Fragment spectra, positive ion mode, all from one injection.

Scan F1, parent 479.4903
268.300:100[C18H38N+] 479.489:86[C31H63N2O+ precursor] 186.224:62 269.304:20 187.227:8 476.460:3 97.109:3 229.227:2 477.461:2 270.306:1 111.122:1
Annotation: Likely formula C31H62N2O ([M+H]+, ion C31H63N2O+). A better scan would help confirm this. Eluted at 9.6 min.
Possible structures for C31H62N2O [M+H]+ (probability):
- CCCCCCCCC=CCCCCCCCCNC(=O)NCCCCCCCCCCCC (in silico) (0.17)
- other (0.83)

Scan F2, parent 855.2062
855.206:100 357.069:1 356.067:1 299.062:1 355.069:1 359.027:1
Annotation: Reads as siloxane background ion. Eluted at 9.3 min.

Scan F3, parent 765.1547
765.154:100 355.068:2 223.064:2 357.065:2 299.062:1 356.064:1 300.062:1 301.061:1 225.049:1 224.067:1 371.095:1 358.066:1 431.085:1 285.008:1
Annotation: Reads as siloxane background ion. A better scan would help confirm this. Eluted at 9.5 min.

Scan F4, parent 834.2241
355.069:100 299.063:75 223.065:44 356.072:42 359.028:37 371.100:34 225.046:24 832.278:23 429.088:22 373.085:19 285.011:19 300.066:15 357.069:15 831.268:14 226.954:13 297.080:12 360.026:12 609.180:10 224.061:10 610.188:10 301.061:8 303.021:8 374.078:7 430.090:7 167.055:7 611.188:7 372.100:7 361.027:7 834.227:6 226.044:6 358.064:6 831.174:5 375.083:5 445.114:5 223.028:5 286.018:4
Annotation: Reads as siloxane background ion. Eluted at 10.0 min.

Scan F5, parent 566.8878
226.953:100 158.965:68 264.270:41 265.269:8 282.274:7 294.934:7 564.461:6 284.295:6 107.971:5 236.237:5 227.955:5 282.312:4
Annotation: Reads as salt cluster ion (C8O8F12Na5+). A better scan would help confirm this. Eluted at 9.9 min.

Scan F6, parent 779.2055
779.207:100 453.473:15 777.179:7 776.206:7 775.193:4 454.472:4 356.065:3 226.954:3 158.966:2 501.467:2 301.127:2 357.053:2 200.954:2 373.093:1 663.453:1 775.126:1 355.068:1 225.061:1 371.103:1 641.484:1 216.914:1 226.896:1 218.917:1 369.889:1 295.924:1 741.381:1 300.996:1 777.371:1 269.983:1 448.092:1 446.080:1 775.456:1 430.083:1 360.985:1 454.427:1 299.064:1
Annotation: Reads as siloxane background ion. A better scan would help confirm this. Eluted at 9.9 min.

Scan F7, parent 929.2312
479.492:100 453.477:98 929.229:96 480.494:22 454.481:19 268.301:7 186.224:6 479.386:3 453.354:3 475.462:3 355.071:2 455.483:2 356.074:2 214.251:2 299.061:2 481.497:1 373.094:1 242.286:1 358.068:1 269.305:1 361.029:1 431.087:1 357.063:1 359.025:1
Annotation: Reads as siloxane background ion. A better scan would help confirm this. Eluted at 9.7 min.

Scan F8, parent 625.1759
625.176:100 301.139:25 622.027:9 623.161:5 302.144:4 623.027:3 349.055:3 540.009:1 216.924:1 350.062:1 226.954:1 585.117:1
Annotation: Ion formula C28H33O16+; adduct and structure open. A better scan would help confirm this. Eluted at 9.2 min.

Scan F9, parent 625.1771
625.178:100[C28H33O16+ precursor] 301.142:58[C18H21O4+] 622.031:20 349.060:8[C9H17O14+] 623.038:7 302.144:6 623.154:5 539.998:3 393.971:3 350.064:2 623.230:2 621.912:2 226.954:1 245.083:1 303.151:1 475.995:1 477.990:1 558.016:1 455.980:1 342.151:1 216.927:1 539.942:1 415.962:1 478.982:1 301.045:1 349.270:1 329.953:1 540.995:1 395.960:1 542.003:1 622.520:1 287.954:1 282.148:1 310.933:1 289.942:1
Annotation: Ion formula C28H33O16+; adduct and structure open. Likely class: Flavonoids. A better scan would help confirm this. Eluted at 9.2 min.

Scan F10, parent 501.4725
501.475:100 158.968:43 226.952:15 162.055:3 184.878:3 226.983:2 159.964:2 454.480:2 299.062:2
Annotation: Ion formula C31H62N2NaO+; adduct and structure open. This ion alone may not settle the call. Eluted at 9.6 min.

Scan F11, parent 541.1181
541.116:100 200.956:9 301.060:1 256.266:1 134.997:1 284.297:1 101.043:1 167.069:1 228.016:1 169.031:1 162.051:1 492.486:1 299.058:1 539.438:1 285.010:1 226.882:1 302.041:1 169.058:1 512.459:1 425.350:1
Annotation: Reads as siloxane background ion. A better scan would help confirm this. Eluted at 9.3 min.

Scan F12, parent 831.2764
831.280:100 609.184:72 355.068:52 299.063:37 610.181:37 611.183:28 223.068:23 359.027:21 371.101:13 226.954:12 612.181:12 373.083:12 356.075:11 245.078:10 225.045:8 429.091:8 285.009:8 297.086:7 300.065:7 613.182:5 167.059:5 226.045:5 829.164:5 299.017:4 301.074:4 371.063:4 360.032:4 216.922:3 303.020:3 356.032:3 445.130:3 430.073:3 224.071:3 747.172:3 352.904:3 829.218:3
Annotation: Reads as siloxane background ion. Eluted at 10.0 min.

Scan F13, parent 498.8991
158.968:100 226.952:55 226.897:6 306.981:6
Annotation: Reads as inorganic or metal-containing ion. A better scan would help confirm this. Eluted at 9.9 min.

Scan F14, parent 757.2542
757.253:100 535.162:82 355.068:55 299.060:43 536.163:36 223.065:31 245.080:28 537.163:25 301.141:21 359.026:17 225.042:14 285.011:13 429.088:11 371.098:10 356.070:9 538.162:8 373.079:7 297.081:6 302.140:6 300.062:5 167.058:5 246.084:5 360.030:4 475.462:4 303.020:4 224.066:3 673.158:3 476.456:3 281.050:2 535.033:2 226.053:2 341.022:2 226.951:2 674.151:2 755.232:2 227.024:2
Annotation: Reads as siloxane background ion. Eluted at 9.5 min.

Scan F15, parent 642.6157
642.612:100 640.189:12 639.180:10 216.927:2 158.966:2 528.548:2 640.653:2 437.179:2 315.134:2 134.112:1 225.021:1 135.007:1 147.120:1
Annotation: Tentative composition C43H80NO2+. Eluted at 9.4 min.

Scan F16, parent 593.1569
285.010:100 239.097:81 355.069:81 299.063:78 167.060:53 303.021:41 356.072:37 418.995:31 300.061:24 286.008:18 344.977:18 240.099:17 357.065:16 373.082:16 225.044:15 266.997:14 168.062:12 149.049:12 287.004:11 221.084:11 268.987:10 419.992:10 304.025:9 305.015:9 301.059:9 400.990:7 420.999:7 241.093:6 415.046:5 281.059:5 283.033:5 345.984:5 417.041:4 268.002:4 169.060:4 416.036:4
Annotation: Reads as siloxane background ion. Eluted at 9.7 min.

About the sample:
Source given for the study: animalia
Acquired on: maXis
Preparation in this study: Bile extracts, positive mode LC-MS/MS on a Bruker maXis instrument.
Material: bile
Method: positive mode LC-MS/MS, maXis
Study: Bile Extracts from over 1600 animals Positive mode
Keywords: Bile Acids, Animals, Bile Salts
